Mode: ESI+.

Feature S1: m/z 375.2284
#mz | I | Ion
81.070 | 0.01 | C6H9+
85.028 | 0.05 | C4H5O2+
86.097 | 0.01 | C5H12N+
93.071 | 0.01 | C7H9+
105.072 | 0.01 | 
107.086 | 0.01 | C8H11+
147.046 | 0.01 | 
166.051 | 0.01 | C8H8NO3+
189.105 | 0.01 | 
190.110 | 0.10 | C11H14N2O+•
191.116 | 0.01 | 
194.047 | 0.01 | 
231.014 | 0.01 | 
265.201 | 0.01 | 
330.187 | 0.01 | 
336.121 | 0.05 | 
343.085 | 0.01 | 
375.228 | 1.00 | precursor
-> Best ion formula, uncertain: C21H31N2O4+. Another ion of the same compound would help confirm this. Estimated probability 0.77. Elutes at 3.1 min.

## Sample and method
Organism or sample type: Zea mays
MS platform: Q-Exactive
Preparation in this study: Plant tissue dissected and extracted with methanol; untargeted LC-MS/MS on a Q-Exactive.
This injection: treatment: untreated control; material: corn plant tissue; extract: methanol
Title: Corn-Bacillus Interaction V
